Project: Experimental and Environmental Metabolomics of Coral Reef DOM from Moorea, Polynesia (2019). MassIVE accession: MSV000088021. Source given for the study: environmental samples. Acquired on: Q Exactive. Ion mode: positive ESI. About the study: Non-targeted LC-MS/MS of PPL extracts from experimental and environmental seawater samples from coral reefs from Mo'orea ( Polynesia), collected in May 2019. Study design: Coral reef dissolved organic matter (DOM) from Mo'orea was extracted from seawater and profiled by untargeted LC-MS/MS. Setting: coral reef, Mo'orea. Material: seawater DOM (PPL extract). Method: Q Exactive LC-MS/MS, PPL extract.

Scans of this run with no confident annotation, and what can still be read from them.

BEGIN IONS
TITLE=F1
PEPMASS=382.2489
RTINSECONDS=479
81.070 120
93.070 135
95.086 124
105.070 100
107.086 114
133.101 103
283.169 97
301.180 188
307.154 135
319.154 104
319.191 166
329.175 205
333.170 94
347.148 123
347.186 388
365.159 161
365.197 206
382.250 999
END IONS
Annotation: Small ions: 133.101 C10H13+, 107.086 C8H11+, 105.070 C8H9+, 95.086 C7H11+, 93.070 C7H9+, 81.070 C6H9+.

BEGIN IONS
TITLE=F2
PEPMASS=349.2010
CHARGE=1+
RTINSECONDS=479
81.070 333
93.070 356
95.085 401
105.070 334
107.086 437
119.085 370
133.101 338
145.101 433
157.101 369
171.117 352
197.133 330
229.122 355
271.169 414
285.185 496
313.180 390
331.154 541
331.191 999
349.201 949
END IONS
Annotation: C20H29O5+; most likely C20H28O5 as [M+H]+. No structure assigned. Confidence 0.90.
Fragment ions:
m/z 81.070 C6H9+
m/z 93.070 C7H9+
m/z 95.085 C7H11+
m/z 105.070 C8H9+
m/z 107.086 C8H11+
m/z 119.085 C9H11+
m/z 133.101 C10H13+
m/z 145.101 C11H13+
m/z 157.101 C12H13+ loss of C8H16O5
m/z 171.117 C13H15+ loss of C7H14O5
m/z 197.133 C15H17+ loss of C5H12O5
m/z 229.122 C15H17O2+ loss of C5H12O3
m/z 271.169 C18H23O2+ loss of C2H6O3
m/z 285.185 C19H25O2+ loss of CH2O2 + H2O
m/z 313.180 C20H25O3+ loss of 2 H2O
m/z 331.191 C20H27O4+ loss of H2O
m/z 349.201 precursor

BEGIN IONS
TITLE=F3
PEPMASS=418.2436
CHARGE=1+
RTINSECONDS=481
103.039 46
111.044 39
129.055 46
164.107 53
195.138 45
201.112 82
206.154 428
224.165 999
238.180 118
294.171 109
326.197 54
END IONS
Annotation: Tentative composition C20H36NO8+. Confidence 0.74.
Fragment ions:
m/z 103.039 C4H7O3+
m/z 129.055 C6H9O3+
m/z 164.107 C10H14NO+
m/z 195.138 C12H19O2+
m/z 201.112 C10H17O4+
m/z 206.154 C13H20NO+
m/z 224.165 C13H22NO2+ loss of C7H14O6
m/z 238.180 C14H24NO2+ loss of C6H12O6
m/z 326.197 C17H28NO5+ loss of C3H8O3

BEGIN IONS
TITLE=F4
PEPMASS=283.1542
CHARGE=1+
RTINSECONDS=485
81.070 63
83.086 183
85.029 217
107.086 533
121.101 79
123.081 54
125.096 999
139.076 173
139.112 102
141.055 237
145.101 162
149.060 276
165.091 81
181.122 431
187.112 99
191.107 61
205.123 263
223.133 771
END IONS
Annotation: C15H23O5+; most likely C15H22O5 as [M+H]+. No structure assigned. Confidence 0.89.
Fragment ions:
m/z 81.070 C6H9+
m/z 83.086 C6H11+
m/z 85.029 C4H5O2+ loss of C11H18O3
m/z 107.086 C8H11+ loss of C7H12O5
m/z 121.101 C9H13+ loss of C6H10O5
m/z 123.081 C8H11O+ loss of C7H12O4
m/z 125.096 C8H13O+ loss of C7H10O4
m/z 139.076 C8H11O2+ loss of C7H12O3
m/z 139.112 C9H15O+ loss of C6H8O4
m/z 141.055 C7H9O3+ loss of C8H14O2
m/z 145.101 C11H13+ loss of C4H10O5
m/z 149.060 C9H9O2+ loss of C6H14O3
m/z 165.091 C10H13O2+ loss of C5H10O3
m/z 181.122 C11H17O2+ loss of C4H6O3
m/z 187.112 C13H15O+ loss of C2H8O4
m/z 191.107 C12H15O2+ loss of C3H8O3
m/z 205.123 C13H17O2+ loss of C2H6O3
m/z 223.133 C13H19O3+ loss of C2H4O2

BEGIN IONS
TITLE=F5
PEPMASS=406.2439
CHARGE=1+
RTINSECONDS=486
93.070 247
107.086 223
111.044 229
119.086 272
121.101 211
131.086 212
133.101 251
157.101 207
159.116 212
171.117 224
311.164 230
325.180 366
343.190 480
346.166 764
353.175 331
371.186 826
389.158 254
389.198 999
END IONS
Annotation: Composition C19H36NO8+; not identified further. A better scan would help confirm this.

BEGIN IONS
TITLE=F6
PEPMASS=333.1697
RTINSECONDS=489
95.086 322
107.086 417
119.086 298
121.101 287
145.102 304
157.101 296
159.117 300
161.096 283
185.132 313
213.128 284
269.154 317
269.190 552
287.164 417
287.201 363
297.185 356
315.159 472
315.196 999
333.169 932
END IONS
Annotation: Tentative composition C19H25O5+. Confidence 0.63.
Fragment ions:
m/z 95.086 C7H11+
m/z 107.086 C8H11+
m/z 119.086 C9H11+
m/z 121.101 C9H13+
m/z 145.102 C11H13+ loss of C8H12O5
m/z 157.101 C12H13+ loss of C7H12O5
m/z 159.117 C12H15+ loss of C7H10O5
m/z 161.096 C11H13O+ loss of C8H12O4
m/z 185.132 C14H17+ loss of C5H8O5
m/z 213.128 C15H17O+ loss of C4H8O4
m/z 269.154 C18H21O2+ loss of CH2O2 + H2O
m/z 287.164 C18H23O3+ loss of CH2O2
m/z 315.159 C19H23O4+ loss of H2O
m/z 333.169 precursor

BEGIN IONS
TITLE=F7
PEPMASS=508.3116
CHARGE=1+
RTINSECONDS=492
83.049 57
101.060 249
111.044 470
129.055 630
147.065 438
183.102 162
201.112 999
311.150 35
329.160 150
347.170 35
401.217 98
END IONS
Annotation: [M+NH4]+ of C24H42O10, probably O=C(CCCCC(=O)OCCCCOC(=O)CCCCC(=O)OCCCCO)OCCCCO. Confidence 0.78.
Fragment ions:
m/z 83.049 C5H7O+
m/z 101.060 C5H9O2+
m/z 111.044 C6H7O2+
m/z 129.055 C6H9O3+
m/z 147.065 C6H11O4+
m/z 183.102 C10H15O3+
m/z 201.112 C10H17O4+ from *C(=O)CCCCC(=O)OCCCCO
Ranked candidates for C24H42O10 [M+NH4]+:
0.78 O=C(CCCCC(=O)OCCCCOC(=O)CCCCC(=O)OCCCCO)OCCCCO
0.22 other

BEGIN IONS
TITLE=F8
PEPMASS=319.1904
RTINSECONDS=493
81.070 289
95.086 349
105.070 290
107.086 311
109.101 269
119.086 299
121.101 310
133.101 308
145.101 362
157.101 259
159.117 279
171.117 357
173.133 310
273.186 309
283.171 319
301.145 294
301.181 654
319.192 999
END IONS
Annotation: Composition C19H27O4+; not identified further. Confidence 1.00.
Fragment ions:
m/z 81.070 C6H9+
m/z 95.086 C7H11+
m/z 105.070 C8H9+
m/z 107.086 C8H11+
m/z 109.101 C8H13+
m/z 119.086 C9H11+
m/z 121.101 C9H13+ loss of C10H14O4
m/z 133.101 C10H13+ loss of C9H14O4
m/z 145.101 C11H13+ loss of C8H14O4
m/z 157.101 C12H13+ loss of C7H14O4
m/z 159.117 C12H15+ loss of C7H12O4
m/z 171.117 C13H15+ loss of C6H12O4
m/z 173.133 C13H17+ loss of C6H10O4
m/z 319.192 precursor

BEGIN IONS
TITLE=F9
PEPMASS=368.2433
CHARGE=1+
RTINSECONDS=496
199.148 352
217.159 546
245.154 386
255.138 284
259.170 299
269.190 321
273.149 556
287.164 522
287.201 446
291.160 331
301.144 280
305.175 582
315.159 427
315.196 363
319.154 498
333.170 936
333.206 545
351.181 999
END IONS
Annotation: C20H34NO5+; most likely C20H30O5 as [M+NH4]+. No structure assigned. Confidence 0.94.
Fragment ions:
m/z 199.148 C15H19+ loss of C5H15NO5
m/z 217.159 C15H21O+ loss of C5H13NO4
m/z 255.138 C17H19O2+ loss of C3H15NO3
m/z 259.170 C17H23O2+ loss of C3H11NO3
m/z 269.190 C19H25O+ loss of CH9NO4
m/z 273.149 C17H21O3+ loss of C3H13NO2
m/z 287.164 C18H23O3+ loss of C2H11NO2
m/z 287.201 C19H27O2+ loss of CH7NO3
m/z 291.160 C17H23O4+ loss of C3H11NO
m/z 305.175 C18H25O4+ loss of C2H9NO
m/z 315.196 C20H27O3+ loss of 2 H2O + NH3
m/z 333.206 C20H29O4+ loss of H2O + NH3

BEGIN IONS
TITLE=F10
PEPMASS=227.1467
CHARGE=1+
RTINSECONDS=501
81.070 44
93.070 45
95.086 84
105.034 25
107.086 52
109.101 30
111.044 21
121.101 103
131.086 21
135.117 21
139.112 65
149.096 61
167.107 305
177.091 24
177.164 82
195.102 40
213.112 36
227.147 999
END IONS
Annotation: C13H23OS+; most likely C13H22OS as [M+H]+. No structure assigned. A better scan would help confirm this. Confidence 0.82.
Fragment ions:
m/z 81.070 C6H9+ loss of C7H14OS
m/z 93.070 C7H9+ loss of C6H14OS
m/z 95.086 C7H11+ loss of C6H12OS
m/z 107.086 C8H11+ loss of C5H12OS
m/z 109.101 C8H13+ loss of C5H10OS
m/z 121.101 C9H13+ loss of C4H10OS
m/z 131.086 C10H11+ loss of C3H12OS
m/z 135.117 C10H15+ loss of C3H8OS
m/z 139.112 C9H15O+ loss of C4H8S
m/z 149.096 C10H13O+ loss of C3H10S
m/z 177.164 C13H21+ loss of H2OS
m/z 227.147 precursor

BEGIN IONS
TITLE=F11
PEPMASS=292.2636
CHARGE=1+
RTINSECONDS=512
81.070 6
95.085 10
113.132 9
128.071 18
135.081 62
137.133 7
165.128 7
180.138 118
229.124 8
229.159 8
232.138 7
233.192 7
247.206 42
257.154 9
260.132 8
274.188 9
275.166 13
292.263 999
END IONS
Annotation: C19H34NO+; most likely C19H33NO as [M+H]+. No structure assigned. Confidence 0.76.
Fragment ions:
m/z 81.070 C6H9+
m/z 95.085 C7H11+ loss of C12H23NO
m/z 113.132 C8H17+ loss of C11H17NO
m/z 135.081 C9H11O+ loss of C10H23N
m/z 137.133 C10H17+ loss of C9H17NO
m/z 165.128 C11H17O+ loss of C8H17N
m/z 180.138 C11H18NO+ loss of C8H16
m/z 247.206 C17H27O+ loss of C2H7N
m/z 292.263 precursor

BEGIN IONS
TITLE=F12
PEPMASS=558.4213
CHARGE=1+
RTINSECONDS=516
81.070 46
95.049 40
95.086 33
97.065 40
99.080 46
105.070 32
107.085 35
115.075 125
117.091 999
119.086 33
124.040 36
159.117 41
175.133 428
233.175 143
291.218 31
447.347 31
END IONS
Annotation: [M+NH4]+ of C27H56O10; best candidate, uncertain: PPG (9), CC(O)COC(C)COC(C)COC(C)COC(C)COC(C)COC(C)COC(C)COC(C)CO. Confidence 0.65.
Fragment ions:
m/z 81.070 C6H9+
m/z 95.049 C6H7O+
m/z 97.065 C6H9O+
m/z 99.080 C6H11O+
m/z 115.075 C6H11O2+
m/z 117.091 C6H13O2+
m/z 159.117 C12H15+
m/z 175.133 C9H19O3+
m/z 233.175 C12H25O4+
Ranked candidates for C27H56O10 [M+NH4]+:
0.65 PPG (9), CC(O)COC(C)COC(C)COC(C)COC(C)COC(C)COC(C)COC(C)COC(C)CO
0.35 other

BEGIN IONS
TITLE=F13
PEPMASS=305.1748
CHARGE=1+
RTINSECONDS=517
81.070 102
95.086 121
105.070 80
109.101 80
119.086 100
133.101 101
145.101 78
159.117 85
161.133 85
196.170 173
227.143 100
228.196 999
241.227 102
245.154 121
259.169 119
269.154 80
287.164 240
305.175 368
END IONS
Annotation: Composition C18H25O4+; not identified further.

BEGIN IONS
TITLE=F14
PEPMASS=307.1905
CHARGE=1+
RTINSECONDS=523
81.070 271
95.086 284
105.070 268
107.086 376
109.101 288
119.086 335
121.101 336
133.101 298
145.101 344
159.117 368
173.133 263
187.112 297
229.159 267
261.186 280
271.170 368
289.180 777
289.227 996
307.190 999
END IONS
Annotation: Composition C18H27O4+; not identified further. Confidence 1.00.
Fragment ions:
m/z 81.070 C6H9+
m/z 95.086 C7H11+
m/z 105.070 C8H9+
m/z 107.086 C8H11+
m/z 109.101 C8H13+ loss of C10H14O4
m/z 119.086 C9H11+ loss of C9H16O4
m/z 121.101 C9H13+ loss of C9H14O4
m/z 133.101 C10H13+ loss of C8H14O4
m/z 145.101 C11H13+ loss of C7H14O4
m/z 159.117 C12H15+ loss of C6H12O4
m/z 173.133 C13H17+ loss of C5H10O4
m/z 187.112 C13H15O+ loss of C5H12O3
m/z 229.159 C16H21O+ loss of C2H6O3
m/z 271.170 C18H23O2+ loss of 2 H2O
m/z 289.180 C18H25O3+ loss of H2O
m/z 307.190 precursor

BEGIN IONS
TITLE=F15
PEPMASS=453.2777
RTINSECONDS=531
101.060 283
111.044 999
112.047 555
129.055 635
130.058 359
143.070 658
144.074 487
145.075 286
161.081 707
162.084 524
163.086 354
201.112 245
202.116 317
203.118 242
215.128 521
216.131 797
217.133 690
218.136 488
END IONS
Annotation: Small ions: 161.081 C7H13O4+, 143.070 C7H11O3+, 129.055 C6H9O3+, 111.044 C6H7O2+, 101.060 C5H9O2+.

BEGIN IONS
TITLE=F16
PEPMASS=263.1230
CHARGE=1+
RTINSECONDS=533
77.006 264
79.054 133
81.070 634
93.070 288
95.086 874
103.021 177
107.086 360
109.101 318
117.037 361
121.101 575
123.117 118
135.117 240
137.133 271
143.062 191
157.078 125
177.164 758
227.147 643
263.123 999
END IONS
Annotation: Tentative composition C13H24ClOS+. Confidence 0.53.
Fragment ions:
m/z 77.006 C2H5OS+ loss of C11H19Cl
m/z 79.054 C6H7+ loss of C7H17ClOS
m/z 81.070 C6H9+ loss of C7H15ClOS
m/z 93.070 C7H9+ loss of C6H15ClOS
m/z 95.086 C7H11+ loss of C6H13ClOS
m/z 103.021 C4H7OS+ loss of C9H17Cl
m/z 107.086 C8H11+ loss of C5H13ClOS
m/z 109.101 C8H13+ loss of C5H11ClOS
m/z 117.037 C5H9OS+ loss of C8H15Cl
m/z 121.101 C9H13+ loss of C4H11ClOS
m/z 123.117 C9H15+ loss of C4H9ClOS
m/z 135.117 C10H15+ loss of C3H9ClOS
m/z 137.133 C10H17+ loss of C3H7ClOS
m/z 143.062 C8H12Cl+ loss of C5H12OS
m/z 157.078 C9H14Cl+ loss of C4H10OS
m/z 177.164 C13H21+ loss of H3ClOS
m/z 227.147 C13H23OS+ loss of HCl
m/z 263.123 precursor

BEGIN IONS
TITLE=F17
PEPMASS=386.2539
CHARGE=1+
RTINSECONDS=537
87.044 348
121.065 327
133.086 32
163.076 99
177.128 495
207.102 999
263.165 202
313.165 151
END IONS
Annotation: [M+NH4]+ of C20H32O6, probably Cc1cc(CCC(=O)OCCOCCOCCO)cc(C(C)(C)C)c1O. Confidence 0.79.
Fragment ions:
m/z 87.044 C4H7O2+
m/z 121.065 C8H9O+
m/z 163.076 C10H11O2+
m/z 177.128 C12H17O+ from *Cc1cc(C)c(O)c(C(C)(C)C)c1
m/z 207.102 C12H15O3+ loss of C8H21NO3
m/z 313.165 C16H25O6+ from *c1cc(CCC(=O)OCCOCCOCCO)cc(C)c1O
Ranked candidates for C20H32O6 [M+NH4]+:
0.79 Cc1cc(CCC(=O)OCCOCCOCCO)cc(C(C)(C)C)c1O
0.21 other

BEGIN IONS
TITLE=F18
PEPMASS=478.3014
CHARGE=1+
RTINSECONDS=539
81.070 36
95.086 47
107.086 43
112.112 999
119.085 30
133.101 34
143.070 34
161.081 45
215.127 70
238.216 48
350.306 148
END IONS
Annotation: Tentative composition C23H44NO9+. Confidence 0.90.
Fragment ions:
m/z 95.086 C7H11+
m/z 107.086 C8H11+
m/z 161.081 C7H13O4+
m/z 215.127 C11H19O4+
m/z 238.216 C15H28NO+

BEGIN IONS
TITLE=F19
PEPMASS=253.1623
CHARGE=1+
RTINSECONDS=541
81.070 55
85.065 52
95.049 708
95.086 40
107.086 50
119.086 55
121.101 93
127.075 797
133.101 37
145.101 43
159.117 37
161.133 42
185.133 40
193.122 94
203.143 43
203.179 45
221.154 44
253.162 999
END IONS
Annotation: Small ions: 161.133 C12H17+, 121.101 C9H13+, 119.086 C9H11+, 107.086 C8H11+, 95.086 C7H11+, 95.049 C6H7O+, 85.065 C5H9O+, 81.070 C6H9+.

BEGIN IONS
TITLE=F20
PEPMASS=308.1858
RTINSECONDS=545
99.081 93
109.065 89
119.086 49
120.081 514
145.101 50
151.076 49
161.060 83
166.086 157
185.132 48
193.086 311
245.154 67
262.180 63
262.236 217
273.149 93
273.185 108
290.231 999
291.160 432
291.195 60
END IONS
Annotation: Composition C17H26NO4+; not identified further. Confidence 0.99.
Fragment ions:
m/z 99.081 C6H11O+
m/z 109.065 C7H9O+ loss of C10H17NO3
m/z 119.086 C9H11+ loss of C8H15NO4
m/z 145.101 C11H13+ loss of C6H13NO4
m/z 151.076 C9H11O2+ loss of C8H15NO2
m/z 161.060 C10H9O2+ loss of C7H17NO2
m/z 166.086 C9H12NO2+ loss of C8H14O2
m/z 185.132 C14H17+ loss of C3H9NO4
m/z 193.086 C11H13O3+ loss of C6H13NO
m/z 245.154 C16H21O2+ loss of CH5NO2
m/z 262.180 C16H24NO2+ loss of CH2O2
m/z 273.149 C17H21O3+ loss of H2O + NH3
m/z 291.160 C17H23O4+ loss of NH3

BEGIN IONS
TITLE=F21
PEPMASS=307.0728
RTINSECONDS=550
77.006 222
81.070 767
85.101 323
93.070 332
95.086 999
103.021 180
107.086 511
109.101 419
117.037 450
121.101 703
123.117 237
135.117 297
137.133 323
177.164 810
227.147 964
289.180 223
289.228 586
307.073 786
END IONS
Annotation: Small ions: 121.101 C9H13+, 109.101 C8H13+, 107.086 C8H11+, 95.086 C7H11+, 93.070 C7H9+, 85.101 C6H13+, 81.070 C6H9+.

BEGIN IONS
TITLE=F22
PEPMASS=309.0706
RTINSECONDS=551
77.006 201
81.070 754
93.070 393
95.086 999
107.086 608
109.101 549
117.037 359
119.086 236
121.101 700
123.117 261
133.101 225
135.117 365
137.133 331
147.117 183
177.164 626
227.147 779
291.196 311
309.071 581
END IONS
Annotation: Small ions: 107.086 C8H11+, 95.086 C7H11+, 93.070 C7H9+, 81.070 C6H9+.

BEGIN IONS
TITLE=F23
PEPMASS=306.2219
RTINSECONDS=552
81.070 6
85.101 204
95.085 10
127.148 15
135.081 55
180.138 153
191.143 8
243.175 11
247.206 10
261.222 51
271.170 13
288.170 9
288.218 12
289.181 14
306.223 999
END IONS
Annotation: Small ions: 127.148 C9H19+, 85.101 C6H13+.

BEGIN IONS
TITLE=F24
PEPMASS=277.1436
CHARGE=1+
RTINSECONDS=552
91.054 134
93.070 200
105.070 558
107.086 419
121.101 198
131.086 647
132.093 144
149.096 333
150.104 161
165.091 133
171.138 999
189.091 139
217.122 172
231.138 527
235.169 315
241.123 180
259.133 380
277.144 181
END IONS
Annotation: Composition C16H21O4+; not identified further. Confidence 1.00.
Fragment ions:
m/z 91.054 C7H7+ loss of C9H14O4
m/z 93.070 C7H9+ loss of C9H12O4
m/z 105.070 C8H9+ loss of C8H12O4
m/z 107.086 C8H11+ loss of C8H10O4
m/z 121.101 C9H13+ loss of C7H8O4
m/z 131.086 C10H11+ loss of C6H10O4
m/z 132.093 C10H12+•
m/z 149.096 C10H13O+ loss of C6H8O3
m/z 150.104 C10H14O+•
m/z 165.091 C10H13O2+ loss of C6H8O2
m/z 189.091 C12H13O2+ loss of C4H8O2
m/z 217.122 C14H17O2+ loss of C2H4O2
m/z 231.138 C15H19O2+ loss of CH2O2
m/z 241.123 C16H17O2+ loss of 2 H2O
m/z 259.133 C16H19O3+ loss of H2O
m/z 277.144 precursor

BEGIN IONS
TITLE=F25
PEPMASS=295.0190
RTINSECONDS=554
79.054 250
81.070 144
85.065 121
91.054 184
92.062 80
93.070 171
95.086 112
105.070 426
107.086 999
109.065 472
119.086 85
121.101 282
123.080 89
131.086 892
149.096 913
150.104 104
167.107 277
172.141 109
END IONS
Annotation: Small ions: 93.070 C7H9+, 91.054 C7H7+, 85.065 C5H9O+, 81.070 C6H9+, 79.054 C6H7+. Often a marker: 91.054 (benzyl or tropylium); isomers are possible.
